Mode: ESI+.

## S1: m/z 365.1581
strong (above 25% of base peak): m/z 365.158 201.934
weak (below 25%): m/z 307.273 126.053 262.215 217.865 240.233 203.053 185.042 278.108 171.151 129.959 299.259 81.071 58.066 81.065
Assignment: Tentative composition C17H26NaO7+. The call may need more than this one scan. Observed at 1.2 min.

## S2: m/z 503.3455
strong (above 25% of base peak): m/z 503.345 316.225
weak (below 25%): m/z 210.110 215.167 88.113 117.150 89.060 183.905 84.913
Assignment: By mass alone: 88.113 C5H14N+. Tentative formulas, best first: C24H47N4O7+ 0.31. Observed at 1.4 min.

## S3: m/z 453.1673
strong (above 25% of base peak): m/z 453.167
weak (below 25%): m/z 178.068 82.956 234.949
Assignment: Tentative composition C24H30KO6+. This ion alone may not settle the call. Observed at 1.4 min.

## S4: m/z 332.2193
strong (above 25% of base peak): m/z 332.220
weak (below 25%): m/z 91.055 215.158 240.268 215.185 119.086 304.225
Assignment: The ion is C18H31NNaO3+. This ion alone may not settle the call. Observed at 1.4 min.

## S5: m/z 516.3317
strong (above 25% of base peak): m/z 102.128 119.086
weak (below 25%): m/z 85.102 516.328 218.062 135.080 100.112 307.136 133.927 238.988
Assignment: By mass alone: 119.086 C9H11+, 102.128 C6H16N+, 85.102 C6H13+. Observed at 1.5 min.

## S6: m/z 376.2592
strong (above 25% of base peak): m/z 376.260 [C21H34N3O3+ precursor]
weak (below 25%): m/z 293.186 [C16H25N2O3+] 292.202 [C16H26N3O2+] 57.071 [C4H9+] 209.129 [C11H17N2O2+] 358.250 [C21H32N3O2+] 216.121 275.175
Assignment: [M+H]+ of C21H33N3O3; best candidate, uncertain: CC(C)(C)C(=O)Nc1cc(NC(=O)C(C)(C)C)cc(NC(=O)C(C)(C)C)c1. (p = 0.61). Observed at 1.5 min.
Chance of each structure for C21H33N3O3 [M+H]+: CC(C)(C)C(=O)Nc1cc(NC(=O)C(C)(C)C)cc(NC(=O)C(C)(C)C)c1: 61%; N-[3,5-bis(2-methylbutanoylamino)phenyl]-2-methylbutanamide, CCC(C)C(=O)Nc1cc(NC(=O)C(C)CC)cc(NC(=O)C(C)CC)c1: 6%; CC(C)(C)C(=O)Nc1cccc(NC(=O)C(C)(C)C)c1NC(=O)C(C)(C)C: 4%; something else: 29%

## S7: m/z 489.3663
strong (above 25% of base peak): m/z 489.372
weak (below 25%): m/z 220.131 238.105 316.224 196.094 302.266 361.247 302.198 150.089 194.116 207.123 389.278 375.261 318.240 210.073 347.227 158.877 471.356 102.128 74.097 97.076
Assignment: By mass alone: 102.128 C6H16N+, 97.076 C5H9N2+, 74.097 C4H12N+. Observed at 1.6 min.

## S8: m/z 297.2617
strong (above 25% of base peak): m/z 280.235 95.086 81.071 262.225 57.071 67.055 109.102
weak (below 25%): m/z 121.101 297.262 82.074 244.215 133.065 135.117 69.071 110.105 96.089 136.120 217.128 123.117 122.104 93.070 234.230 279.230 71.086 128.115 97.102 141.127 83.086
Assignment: The ion is C18H34NO2+. What was isolated is the M+1 isotope of that ion. (p = 0.96). Observed at 1.7 min.

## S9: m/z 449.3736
strong (above 25% of base peak): m/z 154.123 [C9H16NO+] 171.149 [C9H19N2O+] 214.829
weak (below 25%): m/z 432.349 [C27H46NO3+] 415.321 414.335 60.969 109.101 [C8H13+] 196.094 279.232 [C18H31O2+] 95.086 [C7H11+] 121.101 335.402 69.070 141.926
Assignment: Tentative composition C27H49N2O3+. (p = 0.81). Observed at 1.9 min.

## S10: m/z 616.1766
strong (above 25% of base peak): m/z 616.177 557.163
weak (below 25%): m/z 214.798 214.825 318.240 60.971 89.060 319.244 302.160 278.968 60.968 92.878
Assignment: Tentative formulas, best first: C24H36NNaO14P+ 0.19. The spectrum may be mixed. Observed at 1.9 min.

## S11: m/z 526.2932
strong (above 25% of base peak): m/z 385.274 86.097 [C5H12N+]
weak (below 25%): m/z 181.026 [C5H10O5P+] 67.055 [C5H7+] 125.000 [C2H6O4P+] 215.058 [C12H9NO3+•] 60.056 93.070 [C7H9+] 91.055 [C7H7+] 79.055 [C6H7+] 81.070 [C6H9+] 163.015 [C5H8O4P+] 95.086 [C7H11+] 131.085 [C10H11+] 105.070 [C8H9+] 119.085 [C9H11+] 133.101 [C10H13+] 467.267 145.101 [C11H13+] 107.086 [C8H11+] 337.273 184.074 [C5H15NO4P+] 117.070 [C9H9+] 121.101 [C9H13+] 89.060 71.073 60.900 57.071 [C4H9+]
Assignment: The ion is C27H45NO7P+. Class: Glycerophospholipids. (p = 0.96). Observed at 2.4 min.

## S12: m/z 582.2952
strong (above 25% of base peak): m/z 162.956 [C2H5KO4P+] 86.097 [C5H12N+] 214.791 523.222 [C25H41KO7P+]
weak (below 25%): m/z 104.107 [C5H14NO+] 60.984 582.295 [C28H50KNO7P+ precursor] 307.771 465.523 89.061
Assignment: Ion C28H50KNO7P+, likely [M+K]+ of C28H50NO7P; structure open. (p = 0.71). Observed at 2.5 min.

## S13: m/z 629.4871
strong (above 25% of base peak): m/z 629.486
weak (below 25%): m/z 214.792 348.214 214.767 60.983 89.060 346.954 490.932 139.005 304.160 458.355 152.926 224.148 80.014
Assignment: By mass alone: 89.060 C4H9O2+, 80.014 C4H2NO+. Possible markers: 89.060 (polyethylene glycol unit). Observed at 2.8 min.

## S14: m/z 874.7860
strong (above 25% of base peak): m/z 214.939 575.505 [C37H67O4+] 601.513 577.519 [C37H69O4+] 95.086 [C7H11+] 109.102 [C8H13+] 81.070 [C6H9+] 214.964 60.931
weak (below 25%): m/z 97.102 [C7H13+] 67.055 [C5H7+] 83.086 [C6H11+] 121.102 [C9H13+] 184.076 [C12H10NO+] 69.071 [C5H9+] 85.102 [C6H13+] 79.055 [C6H7+] 285.935 384.938 739.642 337.303 93.071 [C7H9+] 143.026 159.092
Assignment: The ion is C55H104NO6+. Class: Glycerolipids. (p = 1.00). Observed at 3.0 min.

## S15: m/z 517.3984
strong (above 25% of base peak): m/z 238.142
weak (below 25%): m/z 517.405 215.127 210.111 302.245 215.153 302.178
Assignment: Tentative formulas, best first: C29H54N2NaO4+ 0.10. Observed at 3.0 min.

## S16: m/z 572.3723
strong (above 25% of base peak): m/z 184.073 [C5H15NO4P+]
weak (below 25%): m/z 86.097 [C5H12N+] 60.981
Assignment: Tentatively the lipid LPC 22:4 (C30H54NO7P, [M+H]+). (p = 0.51). Observed at 3.1 min.

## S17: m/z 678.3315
strong (above 25% of base peak): m/z 581.243 [C29H43O8P2+] 525.182 [C25H35O8P2+] 637.305
weak (below 25%): m/z 337.024 [C11H15O8P2+] 393.086 [C15H23O8P2+] 184.074 [C5H15NO4P+] 469.117 57.071 [C4H9+] 147.117 239.046 83.049 525.099 86.097
Assignment: Tentative composition C35H54NO8P2+. This ion alone may not settle the call. (p = 0.74). Observed at 3.3 min.

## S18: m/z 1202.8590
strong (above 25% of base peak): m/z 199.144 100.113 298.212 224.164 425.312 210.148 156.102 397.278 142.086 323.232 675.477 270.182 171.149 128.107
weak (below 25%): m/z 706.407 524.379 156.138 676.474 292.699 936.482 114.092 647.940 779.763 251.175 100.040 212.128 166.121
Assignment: By mass alone: 128.107 C7H14NO+, 114.092 C6H12NO+, 100.113 C6H14N+, 100.040 C4H6NO2+. Observed at 3.7 min.

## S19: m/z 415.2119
strong (above 25% of base peak): m/z 119.086 [C9H11+]
weak (below 25%): m/z 214.840 214.813 89.060 133.086 60.974
Assignment: Tentative composition C24H31O6+. (p = 0.79). Observed at 4.1 min.
Chance of each structure: Schizandrin, COc1cc2c(c(OC)c1OC)-c1c(cc(OC)c(OC)c1OC)CC(C)(O)C(C)C2 as [M+H-H2O]+: 34%; Dimethyldibenzylidene sorbitol, Cc1ccc(C2OC3COC(c4ccc(C)c(C)c4)OC3C(C(O)CO)O2)cc1C as [M+H]+: 9%; CCc1ccc(C2OC3COC(c4ccc(CC)cc4)OC3C(C(O)CO)O2)cc1 as [M+H]+: 4%; something else: 53%

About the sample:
Organism or sample type: Mus musculus
Acquired on: Thermo Q Exactive HF-X Orbitrap
Preparation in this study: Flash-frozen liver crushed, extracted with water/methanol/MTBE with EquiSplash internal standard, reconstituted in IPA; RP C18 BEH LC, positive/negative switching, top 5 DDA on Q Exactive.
Material: liver
Extract: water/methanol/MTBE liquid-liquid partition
Method: reversed phase C18 lipidomics, positive/negative switching
Strain: C57BL/6J
Genotype: p53 K316P mutant
Study: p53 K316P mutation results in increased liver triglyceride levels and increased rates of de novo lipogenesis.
